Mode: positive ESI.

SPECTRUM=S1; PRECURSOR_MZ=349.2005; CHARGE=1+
81.070;100% [C6H9+]
95.086;93% [C7H11+]
109.101;86% [C8H13+]
107.086;80% [C8H11+]
121.101;73%
285.185;71% [C19H25O2+ (loss of CH2O2 + H2O)]
93.070;62% [C7H9+]
133.101;57%
119.086;56% [C9H11+]
69.071;54% [C5H9+]
Interpretation: Ion C20H29O5+, likely [M+H]+ of C20H28O5; structure open. RT = 540 s

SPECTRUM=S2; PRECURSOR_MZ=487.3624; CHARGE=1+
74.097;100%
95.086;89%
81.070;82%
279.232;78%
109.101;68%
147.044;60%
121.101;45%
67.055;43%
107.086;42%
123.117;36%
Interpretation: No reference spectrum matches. Formula: undetermined. Small ions: 123.117 C9H15+, 109.101 C8H13+, 107.086 C8H11+, 95.086 C7H11+, 81.070 C6H9+. RT = 542 s

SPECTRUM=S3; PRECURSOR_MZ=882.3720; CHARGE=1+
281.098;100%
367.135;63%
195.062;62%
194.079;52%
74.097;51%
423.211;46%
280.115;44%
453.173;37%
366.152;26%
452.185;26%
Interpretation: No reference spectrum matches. Formula: undetermined. Small ions: 74.097 C4H12N+. RT = 542 s

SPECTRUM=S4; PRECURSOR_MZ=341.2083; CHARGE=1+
137.060;100% [C8H9O2+]
323.198;70% [C20H28NaO2+ (loss of H2O)]
341.209;57% [C20H30NaO3+ precursor]
324.201;18%
147.044;13% [C9H7O2+]
74.097;12%
81.070;12% [C6H9+]
95.086;12% [C7H11+]
69.070;11% [C5H9+]
283.168;11%
Interpretation: Tentative composition C20H30NaO3+. This ion alone may not settle the call. RT = 543 s

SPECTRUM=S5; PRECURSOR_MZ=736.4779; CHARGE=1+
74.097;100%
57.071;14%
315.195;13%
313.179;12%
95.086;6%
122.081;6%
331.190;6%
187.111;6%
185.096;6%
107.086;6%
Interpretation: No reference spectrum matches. Formula: undetermined. Small ions: 122.081 C4H12NO3+, 107.086 C8H11+, 95.086 C7H11+. RT = 543 s

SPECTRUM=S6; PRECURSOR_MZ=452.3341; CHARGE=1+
452.334;100% [C24H47NNaO5+ precursor]
60.045;36% [C2H6NO+]
74.097;24% [C4H12N+]
95.086;22% [C7H11+]
81.070;20% [C6H9+]
107.086;15% [C8H11+]
109.101;15% [C8H13+]
133.101;14%
121.101;13%
93.070;11% [C7H9+]
Interpretation: Ion C24H47NNaO5+, likely [M+Na]+ of C24H47NO5; structure open. This ion alone may not settle the call. RT = 543 s

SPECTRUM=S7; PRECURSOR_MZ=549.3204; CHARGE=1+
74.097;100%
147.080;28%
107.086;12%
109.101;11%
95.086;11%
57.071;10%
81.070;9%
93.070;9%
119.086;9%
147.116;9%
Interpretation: Tentative composition C34H45O6+. This ion alone may not settle the call. Some main peaks are unassigned, so the spectrum may be mixed. RT = 544 s

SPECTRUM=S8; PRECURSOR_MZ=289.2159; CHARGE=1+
152.070;100%
263.070;58%
147.080;52% [C10H11O+]
161.060;46% [C10H9O2+]
109.101;35% [C8H13+]
95.086;33% [C7H11+]
271.205;30% [C19H27O+ (loss of H2O)]
189.127;30% [C13H17O+]
107.086;26% [C8H11+]
81.070;24% [C6H9+]
Interpretation: The ion is C19H29O2+. RT = 544 s

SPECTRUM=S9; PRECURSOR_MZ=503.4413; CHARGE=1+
74.097;100% [C4H12N+]
104.071;28% [C4H10NO2+]
95.086;19% [C7H11+]
109.101;17% [C8H13+]
137.060;17% [C8H9O2+]
337.178;16%
81.070;15% [C6H9+]
147.080;13% [C10H11O+]
107.086;13% [C8H11+]
133.101;12%
Interpretation: Tentative composition C28H59N2O5+. This ion alone may not settle the call. RT = 544 s

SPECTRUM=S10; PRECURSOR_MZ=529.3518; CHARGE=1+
74.097;100%
529.355;38% [C32H49O6+ precursor]
189.164;27% [C14H21+]
95.086;25% [C7H11+]
119.086;25% [C9H11+]
277.179;23% [C17H25O3+]
107.086;21% [C8H11+]
135.117;19%
133.101;19%
109.101;19% [C8H13+]
Interpretation: Ion C32H49O6+, likely [M+H]+ of C32H48O6; structure open. Likely class: Prenol lipids. RT = 545 s

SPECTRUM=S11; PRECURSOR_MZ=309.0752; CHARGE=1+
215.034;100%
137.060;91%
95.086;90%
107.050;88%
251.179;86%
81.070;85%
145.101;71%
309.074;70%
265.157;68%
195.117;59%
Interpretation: Tentative composition C18H13O5+. RT = 546 s

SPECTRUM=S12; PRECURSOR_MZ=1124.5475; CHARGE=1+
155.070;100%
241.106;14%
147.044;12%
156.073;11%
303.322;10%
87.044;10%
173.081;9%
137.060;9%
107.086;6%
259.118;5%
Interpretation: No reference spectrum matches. Formula: undetermined. Small ions: 155.070 C8H11O3+, 137.060 C8H9O2+, 107.086 C8H11+, 87.044 C4H7O2+. RT = 546 s

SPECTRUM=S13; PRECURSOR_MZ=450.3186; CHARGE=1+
450.319;100% [C24H45NNaO5+ precursor]
193.120;18% [C10H18NaO2+]
74.097;16% [C4H12N+]
95.086;10% [C7H11+]
133.101;10%
109.101;9% [C8H13+]
280.188;8% [C14H27NNaO3+]
81.070;8% [C6H9+]
107.086;8% [C8H11+]
121.101;7%
Interpretation: Ion C24H45NNaO5+, likely [M+Na]+ of C24H45NO5; structure open. This ion alone may not settle the call. RT = 548 s

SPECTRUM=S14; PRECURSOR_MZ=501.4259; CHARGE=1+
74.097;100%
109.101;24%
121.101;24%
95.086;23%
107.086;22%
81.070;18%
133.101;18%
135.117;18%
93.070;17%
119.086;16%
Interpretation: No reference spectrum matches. Formula: undetermined. Small ions: 119.086 C9H11+, 109.101 C8H13+, 107.086 C8H11+, 95.086 C7H11+, 93.070 C7H9+, 81.070 C6H9+. RT = 549 s

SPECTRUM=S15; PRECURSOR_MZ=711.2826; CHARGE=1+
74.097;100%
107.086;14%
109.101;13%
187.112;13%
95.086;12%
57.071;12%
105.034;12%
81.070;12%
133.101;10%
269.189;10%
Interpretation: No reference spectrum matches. Formula: undetermined. Small ions: 109.101 C8H13+, 107.086 C8H11+, 95.086 C7H11+, 81.070 C6H9+. RT = 551 s

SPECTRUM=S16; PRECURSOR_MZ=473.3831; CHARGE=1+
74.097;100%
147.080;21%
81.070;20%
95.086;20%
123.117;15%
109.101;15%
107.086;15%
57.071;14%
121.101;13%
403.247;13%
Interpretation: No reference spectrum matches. Formula: undetermined. Small ions: 123.117 C9H15+, 109.101 C8H13+, 107.086 C8H11+, 95.086 C7H11+, 81.070 C6H9+. RT = 551 s

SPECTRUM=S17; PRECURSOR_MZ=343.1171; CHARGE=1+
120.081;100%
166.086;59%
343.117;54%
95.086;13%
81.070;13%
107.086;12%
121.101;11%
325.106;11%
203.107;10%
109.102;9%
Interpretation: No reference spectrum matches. Formula: undetermined. Precursor loses H2O to 325.106. Small ions: 120.081 C8H10N+, 109.102 C8H13+, 107.086 C8H11+, 95.086 C7H11+, 81.070 C6H9+. RT = 551 s

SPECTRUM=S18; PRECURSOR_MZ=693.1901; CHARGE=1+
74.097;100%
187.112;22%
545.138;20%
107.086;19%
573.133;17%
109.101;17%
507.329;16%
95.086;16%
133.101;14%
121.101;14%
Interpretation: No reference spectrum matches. Formula: undetermined. Small ions: 109.101 C8H13+, 107.086 C8H11+, 95.086 C7H11+. RT = 551 s

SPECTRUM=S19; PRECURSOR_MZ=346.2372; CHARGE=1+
120.081;100% [C8H10N+]
147.044;59% [C9H7O2+]
166.086;52% [C9H12NO2+]
95.086;43% [C7H11+]
107.086;43% [C8H11+]
81.070;38% [C6H9+]
109.101;36% [C8H13+]
285.184;35% [C19H25O2+ (loss of C2H7NO)]
121.101;33%
283.169;29% [C19H23O2+ (loss of C2H9NO)]
Interpretation: A weak lead: FA 12:1 amide of phenylalanine, C21H31NO3, [M+H]+. RT = 552 s

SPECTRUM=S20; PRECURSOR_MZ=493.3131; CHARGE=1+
493.313;100% [C26H46NaO7+ precursor]
74.097;24%
95.086;8% [C7H11+]
133.101;7%
81.070;6% [C6H9+]
109.101;6% [C8H13+]
107.086;5% [C8H11+]
93.070;5% [C7H9+]
121.101;5%
475.303;5% [C26H44NaO6+ (loss of H2O)]
Interpretation: Ion C26H46NaO7+, likely [M+Na]+ of C26H46O7; structure open. This ion alone may not settle the call. RT = 553 s

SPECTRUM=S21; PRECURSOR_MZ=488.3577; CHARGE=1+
74.097;100%
177.055;64% [C10H9O3+]
95.086;51% [C7H11+]
109.101;49% [C8H13+]
83.086;47% [C6H11+]
81.070;46% [C6H9+]
121.101;39%
107.086;37% [C8H11+]
69.070;34% [C5H9+]
135.117;34%
Interpretation: The ion is C26H50NO7+. A better scan would help confirm this. RT = 553 s

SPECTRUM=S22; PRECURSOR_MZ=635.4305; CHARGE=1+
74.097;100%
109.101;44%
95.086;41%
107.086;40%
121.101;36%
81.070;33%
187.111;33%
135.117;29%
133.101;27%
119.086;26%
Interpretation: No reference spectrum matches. Formula: undetermined. Small ions: 119.086 C9H11+, 109.101 C8H13+, 107.086 C8H11+, 95.086 C7H11+, 81.070 C6H9+. RT = 554 s

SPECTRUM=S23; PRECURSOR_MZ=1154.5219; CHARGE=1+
155.070;100% [C8H11O3+]
241.107;13% [C12H17O5+]
87.044;10% [C4H7O2+]
156.074;9%
173.081;8% [C8H13O4+]
259.117;6% [C12H19O6+]
345.154;3%
327.143;2%
242.110;2%
191.091;1%
Interpretation: Ion C52H84NO27+, likely [M+NH4]+ of C52H80O27; structure open. RT = 555 s.
Candidates for C52H80O27 [M+NH4]+, with the chance of each: CC(O)CC(=O)OC(C)CC(=O)OC(C)CC(=O)OC(C)CC(=O)OC(C)CC(=O)OC(C)CC(=O)OC(C)CC(=O)OC(C)CC(=O)OC(C)CC(=O)OC(C)CC(=O)OC(C)CC(=O)OC(C)CC(=O)OC(C)CC(=O)O (in silico) 19% | other 81%

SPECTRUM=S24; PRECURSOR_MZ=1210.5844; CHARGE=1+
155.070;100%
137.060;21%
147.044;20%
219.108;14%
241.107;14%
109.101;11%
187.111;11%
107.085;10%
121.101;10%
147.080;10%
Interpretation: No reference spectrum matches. Formula: undetermined. Small ions: 155.070 C8H11O3+, 147.080 C10H11O+, 137.060 C8H9O2+, 109.101 C8H13+, 107.085 C8H11+. RT = 555 s

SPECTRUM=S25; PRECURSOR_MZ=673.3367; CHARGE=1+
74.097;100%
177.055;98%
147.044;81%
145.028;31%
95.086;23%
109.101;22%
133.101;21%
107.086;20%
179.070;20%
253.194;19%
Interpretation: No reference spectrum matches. Formula: undetermined. Small ions: 109.101 C8H13+, 107.086 C8H11+, 95.086 C7H11+. RT = 556 s

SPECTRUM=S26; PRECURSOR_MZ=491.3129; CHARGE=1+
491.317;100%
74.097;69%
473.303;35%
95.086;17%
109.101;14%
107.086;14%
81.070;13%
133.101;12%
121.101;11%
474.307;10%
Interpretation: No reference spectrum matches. Formula: undetermined. Precursor loses H2O to 473.303. Small ions: 109.101 C8H13+, 107.086 C8H11+, 95.086 C7H11+, 81.070 C6H9+. RT = 556 s

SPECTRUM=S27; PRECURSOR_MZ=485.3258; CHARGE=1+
74.097;100%
147.044;70% [C9H7O2+]
95.086;63% [C7H11+]
109.101;58% [C8H13+]
107.086;58% [C8H11+]
121.101;53%
81.070;47% [C6H9+]
133.101;42%
135.117;40%
93.070;40% [C7H9+]
Interpretation: The ion is C30H45O5+. RT = 556 s

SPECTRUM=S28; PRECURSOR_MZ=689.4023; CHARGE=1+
689.402;100% [C40H58NaO8+ precursor]
74.097;65%
357.204;15% [C20H30NaO4+]
95.086;13% [C7H11+]
671.394;13% [C40H56NaO7+ (loss of H2O)]
107.086;12% [C8H11+]
249.054;12% [C16H9O3+]
355.188;11% [C20H28NaO4+]
373.200;11% [C22H29O5+]
337.177;10% [C20H26NaO3+]
Interpretation: Ion C40H58NaO8+, likely [M+Na]+ of C40H58O8; structure open. A better scan would help confirm this. RT = 558 s

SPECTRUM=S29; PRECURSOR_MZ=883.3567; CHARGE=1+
281.099;100% [C12H18NaO6+]
367.136;62% [C16H24NaO8+]
195.063;54% [C8H12NaO4+]
453.172;41% [C20H30NaO10+]
539.210;34% [C24H36NaO12+]
74.097;23%
625.245;17%
282.103;16%
711.287;13% [C34H47O16+]
454.176;11%
Interpretation: Ion C40H60NaO20+, likely [M+Na]+ of C40H60O20; structure open. Likely class: Carboxylic acids and derivatives. RT = 558 s.
Candidates for C40H60O20 [M+Na]+, with the chance of each: CC1CC(=O)OC(C)CC(=O)OC(C)CC(=O)OC(C)CC(=O)OC(C)CC(=O)OC(C)CC(=O)OC(C)CC(=O)OC(C)CC(=O)OC(C)CC(=O)OC(C)CC(=O)O1 (in silico) 17% | other 83%

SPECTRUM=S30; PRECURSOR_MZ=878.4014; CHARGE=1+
69.034;100% [C4H5O+]
155.070;33% [C8H11O3+]
74.097;18%
83.050;14% [C5H7O+]
95.086;4% [C7H11+]
70.037;4%
137.060;4%
101.061;4%
121.101;4%
107.086;4%
Interpretation: Ion C40H64NO20+, likely [M+NH4]+ of C40H60O20; structure open. This ion alone may not settle the call. RT = 558 s

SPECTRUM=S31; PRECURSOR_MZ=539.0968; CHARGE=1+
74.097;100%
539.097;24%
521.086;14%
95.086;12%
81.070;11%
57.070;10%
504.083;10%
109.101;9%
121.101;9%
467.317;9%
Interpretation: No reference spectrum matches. Formula: undetermined. Precursor loses H2O to 521.086. Small ions: 109.101 C8H13+, 95.086 C7H11+, 81.070 C6H9+. RT = 560 s

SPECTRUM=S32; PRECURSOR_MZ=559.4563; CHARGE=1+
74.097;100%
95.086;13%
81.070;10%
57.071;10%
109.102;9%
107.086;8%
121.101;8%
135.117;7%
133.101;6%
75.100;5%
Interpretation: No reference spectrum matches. Formula: undetermined. Small ions: 109.102 C8H13+, 107.086 C8H11+, 95.086 C7H11+. RT = 561 s

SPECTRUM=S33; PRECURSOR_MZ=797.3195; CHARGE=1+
281.099;100% [C12H18NaO6+]
797.317;61% [C36H54NaO18+ precursor]
367.136;60% [C16H24NaO8+]
195.063;58% [C8H12NaO4+]
453.173;38% [C20H30NaO10+]
74.097;21%
539.209;21% [C24H36NaO12+]
282.103;14%
368.139;12%
454.176;10%
Interpretation: Ion C36H54NaO18+, likely [M+Na]+ of C36H54O18; structure open. RT = 561 s.
Candidates for C36H54O18 [M+Na]+, with the chance of each: CC1CC(=O)OC(C)CC(=O)OC(C)CC(=O)OC(C)CC(=O)OC(C)CC(=O)OC(C)CC(=O)OC(C)CC(=O)OC(C)CC(=O)OC(C)CC(=O)O1 (in silico) 18% | other 82%

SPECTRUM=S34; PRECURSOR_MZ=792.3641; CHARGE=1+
69.034;100% [C4H5O+]
155.070;35% [C8H11O3+]
74.097;17%
70.037;5%
122.081;5%
95.086;4%
156.074;4%
81.070;3%
107.086;3%
87.044;3%
Interpretation: Ion C36H58NO18+, likely [M+NH4]+ of C36H54O18; structure open. This ion alone may not settle the call. RT = 561 s

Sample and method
Source given for the study: environmental samples
Acquired on: Q Exactive HF
Preparation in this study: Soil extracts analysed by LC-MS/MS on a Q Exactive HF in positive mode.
Material: forest soil
Setting: forest
Method: positive mode LC-MS/MS, Q Exactive HF
Title: Tuebingen Forest Soil Meta-Metabolome
Keywords: Soil, Meta-Metabolome
